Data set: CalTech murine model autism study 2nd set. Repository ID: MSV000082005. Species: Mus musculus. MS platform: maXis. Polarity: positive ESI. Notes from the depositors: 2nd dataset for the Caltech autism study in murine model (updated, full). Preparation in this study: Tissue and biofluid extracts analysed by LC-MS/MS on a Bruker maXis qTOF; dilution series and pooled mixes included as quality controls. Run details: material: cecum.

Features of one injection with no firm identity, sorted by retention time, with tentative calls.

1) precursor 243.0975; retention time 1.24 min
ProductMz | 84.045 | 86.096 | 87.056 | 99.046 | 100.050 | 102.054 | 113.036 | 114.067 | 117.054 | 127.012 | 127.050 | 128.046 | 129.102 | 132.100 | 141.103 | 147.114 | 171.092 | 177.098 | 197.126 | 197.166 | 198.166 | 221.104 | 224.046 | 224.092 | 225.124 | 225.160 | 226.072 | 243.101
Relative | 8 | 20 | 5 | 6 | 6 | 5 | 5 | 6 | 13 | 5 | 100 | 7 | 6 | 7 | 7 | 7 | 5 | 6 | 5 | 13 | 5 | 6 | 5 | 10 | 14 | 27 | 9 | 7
label | C4H6NO+ loss of C6H9NO4 | C5H12N+ loss of C5H3NO5 | C3H7N2O+ loss of C7H8O4 | - | - | - | - | - | C5H9O3+ loss of C5H6N2O2 | - | C5H7N2O2+ loss of C5H8O3 | - | C6H13N2O+ loss of C4H2O4 | - | C7H13N2O+ loss of C3H2O4 | - | - | - | - | - | - | - | - | - | - | - | C10H12NO5+ loss of NH3 | -
Assignment: C10H15N2O5+; most likely C10H14N2O5 as [M+H]+. No structure assigned. (p = 0.85).
Possible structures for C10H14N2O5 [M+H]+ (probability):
Thymidine, Cc1cn(C2CC(O)C(CO)O2)c(=O)[nH]c1=O: 11%
none of these: 89%

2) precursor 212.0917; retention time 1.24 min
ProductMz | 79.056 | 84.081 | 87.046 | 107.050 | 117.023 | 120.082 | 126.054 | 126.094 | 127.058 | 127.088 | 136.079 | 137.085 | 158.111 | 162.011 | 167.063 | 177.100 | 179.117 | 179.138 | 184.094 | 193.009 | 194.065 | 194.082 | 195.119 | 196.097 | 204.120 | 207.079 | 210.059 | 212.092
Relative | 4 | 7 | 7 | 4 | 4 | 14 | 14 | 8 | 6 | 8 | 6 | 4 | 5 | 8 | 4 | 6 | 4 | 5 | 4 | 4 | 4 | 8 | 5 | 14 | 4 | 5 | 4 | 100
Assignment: C10H14NO4+; most likely C10H13NO4 as [M+H]+. No structure assigned.

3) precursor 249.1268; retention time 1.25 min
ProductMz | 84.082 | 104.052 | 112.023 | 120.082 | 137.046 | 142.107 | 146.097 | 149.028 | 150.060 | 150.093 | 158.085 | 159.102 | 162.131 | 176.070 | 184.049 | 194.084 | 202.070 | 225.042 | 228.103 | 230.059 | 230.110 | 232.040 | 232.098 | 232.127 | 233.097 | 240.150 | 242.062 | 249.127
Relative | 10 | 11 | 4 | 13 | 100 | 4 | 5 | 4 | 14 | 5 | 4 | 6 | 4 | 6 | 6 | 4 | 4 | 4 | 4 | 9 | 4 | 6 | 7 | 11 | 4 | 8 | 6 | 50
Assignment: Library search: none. Tentative formulas, best first: C10H21N2O3S+, score 0.11. Fragments with one fitting formula: 159.102 C8H15O3+.

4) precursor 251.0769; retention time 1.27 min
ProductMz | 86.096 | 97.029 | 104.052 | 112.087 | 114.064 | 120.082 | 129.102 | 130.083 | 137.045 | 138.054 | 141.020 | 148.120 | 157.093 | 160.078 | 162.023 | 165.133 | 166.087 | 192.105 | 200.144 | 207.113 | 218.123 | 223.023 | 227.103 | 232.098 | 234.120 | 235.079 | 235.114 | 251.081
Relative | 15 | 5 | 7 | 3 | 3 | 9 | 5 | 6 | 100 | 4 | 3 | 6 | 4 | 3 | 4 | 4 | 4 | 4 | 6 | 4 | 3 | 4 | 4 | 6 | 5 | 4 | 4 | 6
label | - | C5H5O2+ loss of C5H6N4O2 | - | - | - | - | - | - | C5H5N4O+ loss of C5H6O3 | - | - | - | - | - | - | - | - | - | - | - | - | - | - | - | - | - | - | -
Assignment: C10H11N4O4+; most likely C10H10N4O4 as [M+H]+. No structure assigned. A better scan would help confirm this. (p = 0.85).
Possible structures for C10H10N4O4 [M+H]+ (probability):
O=c1[nH]cnc2c1ncn2C1OC(CO)=CC1O: 8%
O=c1[nH]cnc2c1ncn2C1C=C(O)C(CO)O1 (in silico): 4%
none of these: 88%

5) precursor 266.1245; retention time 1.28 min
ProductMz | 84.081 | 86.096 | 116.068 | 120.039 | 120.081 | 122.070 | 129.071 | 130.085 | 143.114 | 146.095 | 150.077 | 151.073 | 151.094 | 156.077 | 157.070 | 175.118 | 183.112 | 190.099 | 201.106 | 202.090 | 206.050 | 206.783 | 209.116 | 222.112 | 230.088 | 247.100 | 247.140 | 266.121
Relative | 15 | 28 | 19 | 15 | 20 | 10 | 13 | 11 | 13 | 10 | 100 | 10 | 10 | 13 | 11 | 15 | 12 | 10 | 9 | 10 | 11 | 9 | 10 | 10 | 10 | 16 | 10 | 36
label | C5H10N+ loss of C6H6N4O3 | C5H12N+ loss of C6H4N4O3 | - | - | C8H10N+ loss of C3H6N4O3 | C6H8N3+ loss of C5H8N2O3 | - | - | - | - | C6H8N5+ loss of C5H8O3 | - | - | C6H10N3O2+ loss of C5H6N2O | - | - | C9H15N2O2+ loss of C2HN3O | C10H12N3O+ loss of CH4N2O2 | - | - | - | - | - | - | - | - | - | -
Assignment: C11H16N5O3+; most likely C11H15N5O3 as [M+H]+. No structure assigned. A better scan would help confirm this. (p = 0.82).
Possible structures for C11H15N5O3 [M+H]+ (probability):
N6-Methyl-deoxyadenosine, CNc1ncnc2c1ncn2C1CC(O)C(CO)O1: 18%
none of these: 82%

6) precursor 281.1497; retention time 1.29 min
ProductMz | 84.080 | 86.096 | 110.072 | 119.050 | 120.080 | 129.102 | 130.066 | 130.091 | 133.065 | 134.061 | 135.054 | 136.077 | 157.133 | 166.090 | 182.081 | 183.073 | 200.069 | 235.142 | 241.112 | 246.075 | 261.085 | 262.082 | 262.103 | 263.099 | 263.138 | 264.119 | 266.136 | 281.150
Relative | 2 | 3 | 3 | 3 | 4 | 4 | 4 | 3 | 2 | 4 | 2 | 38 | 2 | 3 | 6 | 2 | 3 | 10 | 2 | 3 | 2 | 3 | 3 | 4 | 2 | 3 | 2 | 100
label | C5H10N+ loss of C9H11NO4 | C5H12N+ loss of C9H9NO4 | - | C8H7O+ loss of C6H14N2O3 | C8H10N+ loss of C6H11NO4 | C6H13N2O+ loss of C8H8O3 | C9H8N+ loss of C5H13NO4 | - | C9H9O+ loss of C5H12N2O3 | C8H8NO+ loss of C6H13NO3 | - | C8H10NO+ loss of C6H11NO3 | C8H17N2O+ loss of C6H4O3 | - | C9H12NO3+ loss of C5H9NO | - | - | - | - | - | - | - | - | - | C14H19N2O3+ loss of H2O | - | - | C14H21N2O4+ precursor
Assignment: C14H21N2O4+; most likely C14H20N2O4 as [M+H]+. No structure assigned. Class: Carboxylic acids and derivatives. (p = 0.83)

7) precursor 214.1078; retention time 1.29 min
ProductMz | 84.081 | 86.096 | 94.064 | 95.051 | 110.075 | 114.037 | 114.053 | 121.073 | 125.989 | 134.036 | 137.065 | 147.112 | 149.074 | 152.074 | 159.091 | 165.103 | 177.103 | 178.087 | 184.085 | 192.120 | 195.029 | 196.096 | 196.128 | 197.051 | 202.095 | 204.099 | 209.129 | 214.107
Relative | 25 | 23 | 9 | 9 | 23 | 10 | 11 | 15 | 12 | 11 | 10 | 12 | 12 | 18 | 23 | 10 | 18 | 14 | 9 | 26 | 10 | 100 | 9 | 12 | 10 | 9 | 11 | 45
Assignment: C10H16NO4+; most likely C10H15NO4 as [M+H]+. No structure assigned.

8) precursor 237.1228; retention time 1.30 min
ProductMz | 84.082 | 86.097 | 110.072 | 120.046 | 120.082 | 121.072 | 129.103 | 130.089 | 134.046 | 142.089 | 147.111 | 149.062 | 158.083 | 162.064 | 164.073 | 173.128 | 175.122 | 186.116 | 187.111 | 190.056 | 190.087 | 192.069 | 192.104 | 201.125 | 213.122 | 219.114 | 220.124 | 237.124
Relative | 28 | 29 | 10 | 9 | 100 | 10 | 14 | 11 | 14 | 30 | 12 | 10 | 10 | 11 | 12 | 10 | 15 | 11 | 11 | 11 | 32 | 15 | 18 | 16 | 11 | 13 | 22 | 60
label | C5H10N+ loss of C7H7NO3 | C5H12N+ loss of C7H5NO3 | - | - | C8H10N+ loss of C4H7NO3 | - | C6H13N2O+ loss of C6H4O2 | - | - | - | - | - | - | - | - | - | C11H15N2+ loss of CH2O3 | - | - | - | C11H12NO2+ loss of CH5NO | - | - | - | - | C12H15N2O2+ loss of H2O | - | C12H17N2O3+ precursor
Assignment: C12H17N2O3+; most likely C12H16N2O3 as [M+H]+. No structure assigned. A better scan would help confirm this. (p = 0.76).
Possible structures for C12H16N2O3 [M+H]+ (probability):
Ala-phe, CC(N)C(=O)NC(Cc1ccccc1)C(=O)O: 15%
beta-Ala-Phe, NCCC(=O)NC(Cc1ccccc1)C(=O)O: 15%
none of these: 70%

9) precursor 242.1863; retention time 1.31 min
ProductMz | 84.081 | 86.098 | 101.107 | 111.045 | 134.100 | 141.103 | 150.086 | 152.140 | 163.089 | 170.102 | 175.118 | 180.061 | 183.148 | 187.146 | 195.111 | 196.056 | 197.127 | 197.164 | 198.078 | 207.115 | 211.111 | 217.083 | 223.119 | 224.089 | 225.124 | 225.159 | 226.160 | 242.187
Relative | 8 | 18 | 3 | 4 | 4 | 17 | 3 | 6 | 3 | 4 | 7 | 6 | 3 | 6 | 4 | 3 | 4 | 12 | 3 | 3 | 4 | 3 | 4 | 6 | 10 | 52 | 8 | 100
label | C5H10N+ loss of C7H14N2O2 | C5H12N+ loss of C7H12N2O2 | C5H13N2+ loss of C7H11NO2 | C6H7O2+ loss of C6H17N3 | - | C7H13N2O+ loss of C5H11NO | - | - | - | - | - | - | C10H19N2O+ loss of C2H5NO | - | - | - | - | C11H21N2O+ loss of CH3NO | - | - | - | - | - | - | - | C12H21N2O2+ loss of NH3 | - | C12H24N3O2+ precursor
Assignment: Best ion formula, uncertain: C12H24N3O2+. (p = 0.80)

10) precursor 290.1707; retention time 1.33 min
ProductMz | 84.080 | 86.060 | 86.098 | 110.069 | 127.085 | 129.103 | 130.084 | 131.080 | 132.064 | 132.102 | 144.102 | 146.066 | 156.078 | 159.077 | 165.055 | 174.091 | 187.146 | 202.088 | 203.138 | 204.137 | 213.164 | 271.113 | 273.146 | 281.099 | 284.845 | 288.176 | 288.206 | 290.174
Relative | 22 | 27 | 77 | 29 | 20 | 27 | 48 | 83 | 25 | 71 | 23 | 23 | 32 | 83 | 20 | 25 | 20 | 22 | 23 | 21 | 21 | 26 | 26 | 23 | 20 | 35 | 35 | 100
label | C5H10N+ | C4H8NO+ | - | - | - | C6H13N2O+ loss of C6H11NO4 | - | C5H11N2O2+ loss of C7H13NO3 | - | C6H14NO2+ loss of C6H10N2O3 | C7H14NO2+ loss of C5H10N2O3 | - | C6H10N3O2+ loss of C6H14O3 | C6H11N2O3+ loss of C6H13NO2 | C9H9O3+ loss of C3H15N3O2 | C11H12NO+ loss of CH12N2O4 | C9H19N2O2+ loss of C3H5NO3 | - | C9H19N2O3+ loss of C3H5NO2 | - | - | - | C12H21N2O5+ loss of NH3 | - | - | - | - | C12H24N3O5+ precursor
Assignment: C12H24N3O5+; most likely C12H23N3O5 as [M+H]+. No structure assigned. (p = 0.73).
Possible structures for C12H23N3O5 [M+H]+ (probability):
Ser-Ala-Ile, CCC(C)C(NC(=O)C(C)NC(=O)C(N)CO)C(=O)O: 5%
Ser-Ala-Leu, CC(C)CC(NC(=O)C(C)NC(=O)C(N)CO)C(=O)O: 4%
Ala-Ser-Ile, CCC(C)C(NC(=O)C(CO)NC(=O)C(C)N)C(=O)O: 4%
none of these: 87%

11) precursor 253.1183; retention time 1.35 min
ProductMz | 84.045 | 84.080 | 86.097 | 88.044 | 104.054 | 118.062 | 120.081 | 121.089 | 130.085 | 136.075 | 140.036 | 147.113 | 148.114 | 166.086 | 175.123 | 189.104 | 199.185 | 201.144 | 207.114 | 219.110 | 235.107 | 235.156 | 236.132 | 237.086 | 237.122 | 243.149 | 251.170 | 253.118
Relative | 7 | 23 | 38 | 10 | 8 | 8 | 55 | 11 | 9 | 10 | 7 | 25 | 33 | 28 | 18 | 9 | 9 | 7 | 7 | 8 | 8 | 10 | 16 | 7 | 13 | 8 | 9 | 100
label | C4H6NO+ loss of C8H11NO3 | C5H10N+ loss of C7H7NO4 | C5H12N+ loss of C7H5NO4 | - | - | - | C8H10N+ loss of C4H7NO4 | C8H11N+• | - | C8H10NO+ loss of C4H7NO3 | - | - | - | C9H12NO2+ loss of C3H5NO2 | C11H15N2+ loss of CH2O4 | C11H13N2O+ loss of CH2O2 + H2O | - | - | C11H15N2O2+ loss of CH2O2 | - | C12H15N2O3+ loss of H2O | - | - | C11H13N2O4+ loss of CH4 | - | - | - | C12H17N2O4+ precursor
Assignment: C12H17N2O4+; most likely C12H16N2O4 as [M+H]+. No structure assigned. (p = 0.73)

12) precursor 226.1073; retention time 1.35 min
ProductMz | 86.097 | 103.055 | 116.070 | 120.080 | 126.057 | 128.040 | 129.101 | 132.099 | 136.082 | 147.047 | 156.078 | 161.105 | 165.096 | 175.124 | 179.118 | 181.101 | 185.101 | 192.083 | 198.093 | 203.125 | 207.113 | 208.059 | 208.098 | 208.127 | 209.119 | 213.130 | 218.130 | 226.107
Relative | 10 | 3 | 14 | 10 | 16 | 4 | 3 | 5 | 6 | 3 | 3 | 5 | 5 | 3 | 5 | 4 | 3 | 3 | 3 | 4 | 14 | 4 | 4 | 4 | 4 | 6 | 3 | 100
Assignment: C11H16NO4+; most likely C11H15NO4 as [M+H]+. No structure assigned.

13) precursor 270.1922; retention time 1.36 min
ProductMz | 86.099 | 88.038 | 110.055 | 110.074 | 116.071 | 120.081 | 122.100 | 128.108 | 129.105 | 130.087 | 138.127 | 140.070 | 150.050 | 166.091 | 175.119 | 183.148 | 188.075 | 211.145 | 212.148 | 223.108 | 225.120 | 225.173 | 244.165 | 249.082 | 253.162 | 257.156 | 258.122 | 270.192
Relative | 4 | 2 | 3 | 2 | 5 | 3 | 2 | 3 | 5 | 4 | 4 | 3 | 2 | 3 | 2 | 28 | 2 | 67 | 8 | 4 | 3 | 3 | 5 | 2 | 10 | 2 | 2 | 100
label | - | - | - | - | C5H10NO2+ loss of C7H14N4 | C8H10N+ loss of C4H14N4O2 | - | C7H14NO+ loss of C5H10N4O | - | C6H12NO2+ loss of C6H12N4 | C9H16N+ loss of C3H8N4O2 | - | - | - | - | C10H19N2O+ loss of C2H5N3O | - | C11H19N2O2+ loss of CH5N3 | - | - | - | - | - | - | - | - | - | C12H24N5O2+ precursor
Assignment: Best ion formula, uncertain: C12H24N5O2+. (p = 0.58).
Possible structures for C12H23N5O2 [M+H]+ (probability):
cyclo(L-Leu-Arg), CC(C)CC1NC(=O)C(CCCNC(=N)N)NC1=O: 38%
CCC(C)C1NC(=O)C(CCCNC(=N)N)NC1=O (in silico): 3%
none of these: 59%

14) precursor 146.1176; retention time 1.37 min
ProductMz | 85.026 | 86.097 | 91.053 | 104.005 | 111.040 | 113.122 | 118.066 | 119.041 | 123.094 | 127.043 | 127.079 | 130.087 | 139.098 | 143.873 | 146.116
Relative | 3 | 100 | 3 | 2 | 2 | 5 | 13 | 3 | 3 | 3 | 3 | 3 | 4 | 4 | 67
label | - | C5H12N+ loss of C2H4O2 | - | - | - | - | - | - | - | - | - | - | - | - | C7H16NO2+ precursor
Assignment: Composition C7H16NO2+; not identified further. A better scan would help confirm this. (p = 0.96)

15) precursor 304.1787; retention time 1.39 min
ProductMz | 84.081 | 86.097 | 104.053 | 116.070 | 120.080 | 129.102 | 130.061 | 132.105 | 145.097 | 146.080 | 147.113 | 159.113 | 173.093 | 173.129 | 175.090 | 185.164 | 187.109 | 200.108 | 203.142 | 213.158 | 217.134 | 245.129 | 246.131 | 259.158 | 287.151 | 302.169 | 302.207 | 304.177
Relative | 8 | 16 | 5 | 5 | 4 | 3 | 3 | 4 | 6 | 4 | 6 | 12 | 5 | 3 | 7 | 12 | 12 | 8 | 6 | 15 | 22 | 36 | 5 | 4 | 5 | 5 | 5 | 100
label | C5H10N+ | C5H12N+ | - | C5H10NO2+ loss of C10H12N4 | C8H10N+ loss of C7H12N4O2 | C6H13N2O+ loss of C9H9N3O | C4H8N3O2+ loss of C11H14N2 | - | C6H13N2O2+ loss of C9H9N3 | - | C6H15N2O2+ loss of C9H7N3 | C7H15N2O2+ loss of C8H7N3 | - | C8H17N2O2+ loss of C7H5N3 | - | - | - | C13H14NO+ loss of C2H8N4O | - | - | C13H17N2O+ loss of C2H5N3O | C14H17N2O2+ loss of CH5N3 | - | - | C15H19N4O2+ loss of NH3 | - | - | C15H22N5O2+ precursor
Assignment: C15H22N5O2+; most likely C15H21N5O2 as [M+H]+. No structure assigned. (p = 0.75).
Possible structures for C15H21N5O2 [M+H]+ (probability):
N=C(N)NCCCC1NC(=O)C(Cc2ccccc2)NC1=O: 43%
none of these: 57%

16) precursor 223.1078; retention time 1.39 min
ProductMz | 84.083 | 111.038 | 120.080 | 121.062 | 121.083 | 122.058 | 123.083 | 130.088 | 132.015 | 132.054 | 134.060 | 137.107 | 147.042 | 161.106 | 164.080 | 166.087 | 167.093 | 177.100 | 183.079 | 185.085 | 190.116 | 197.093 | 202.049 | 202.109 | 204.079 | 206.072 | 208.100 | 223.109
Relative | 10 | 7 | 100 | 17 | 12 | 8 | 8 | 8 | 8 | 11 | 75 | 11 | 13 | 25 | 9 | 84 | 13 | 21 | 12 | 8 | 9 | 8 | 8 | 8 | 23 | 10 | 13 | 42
label | - | - | C8H10N+ loss of C3H5NO3 | C3H9N2O3+ loss of C8H6 | - | - | - | - | - | - | C8H8NO+ loss of C3H7NO2 | C8H13N2+ loss of C3H2O3 | - | - | - | C9H12NO2+ loss of C2H3NO | - | - | - | - | - | C9H13N2O3+ loss of C2H2 | - | - | - | - | - | C11H15N2O3+ precursor
Assignment: Tentatively Glycyl-phenylalanine, NCC(=O)NC(Cc1ccccc1)C(=O)O or a related isomer (C11H14N2O3, [M+H]+). Class: Carboxylic acids and derivatives. (p = 0.59).
Possible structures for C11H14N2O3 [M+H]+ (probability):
Glycyl-phenylalanine, NCC(=O)NC(Cc1ccccc1)C(=O)O: 59%
none of these: 41%

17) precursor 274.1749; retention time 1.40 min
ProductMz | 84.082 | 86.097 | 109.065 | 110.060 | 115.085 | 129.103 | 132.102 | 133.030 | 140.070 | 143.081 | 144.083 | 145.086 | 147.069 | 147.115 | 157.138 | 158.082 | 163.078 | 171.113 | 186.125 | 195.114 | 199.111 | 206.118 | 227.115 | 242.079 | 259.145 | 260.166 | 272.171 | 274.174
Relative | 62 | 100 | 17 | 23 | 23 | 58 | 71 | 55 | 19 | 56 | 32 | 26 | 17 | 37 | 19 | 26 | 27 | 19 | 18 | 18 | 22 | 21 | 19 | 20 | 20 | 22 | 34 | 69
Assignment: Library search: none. Formula: undetermined. Fragments with one fitting formula: 86.097 C5H12N+, 84.082 C5H10N+.

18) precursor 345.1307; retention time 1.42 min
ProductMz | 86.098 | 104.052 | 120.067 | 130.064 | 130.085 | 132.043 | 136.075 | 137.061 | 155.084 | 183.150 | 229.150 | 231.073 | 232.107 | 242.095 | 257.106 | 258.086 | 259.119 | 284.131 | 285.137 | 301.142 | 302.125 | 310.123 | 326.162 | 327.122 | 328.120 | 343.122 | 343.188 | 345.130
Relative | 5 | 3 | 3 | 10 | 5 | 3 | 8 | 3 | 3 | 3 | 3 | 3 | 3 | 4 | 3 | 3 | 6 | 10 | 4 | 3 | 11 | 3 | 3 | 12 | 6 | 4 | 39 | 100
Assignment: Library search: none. Formula: undetermined. Neutral losses: H2O to 327.122, HNCO to 302.125. Fragments with one fitting formula: 86.098 C5H12N+.

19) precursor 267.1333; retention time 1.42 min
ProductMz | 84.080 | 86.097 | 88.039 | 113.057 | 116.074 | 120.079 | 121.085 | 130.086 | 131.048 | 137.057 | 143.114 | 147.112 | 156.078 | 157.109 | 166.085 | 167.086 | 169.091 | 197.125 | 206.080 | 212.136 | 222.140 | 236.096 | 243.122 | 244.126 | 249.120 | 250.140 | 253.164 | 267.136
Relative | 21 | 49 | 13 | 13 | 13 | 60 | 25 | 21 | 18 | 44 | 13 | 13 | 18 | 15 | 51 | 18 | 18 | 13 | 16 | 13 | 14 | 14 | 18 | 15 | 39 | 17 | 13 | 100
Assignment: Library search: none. Formula: undetermined. Fragments with one fitting formula: 147.112 C6H15N2O2+, 88.039 C3H6NO2+, 86.097 C5H12N+, 84.080 C5H10N+.
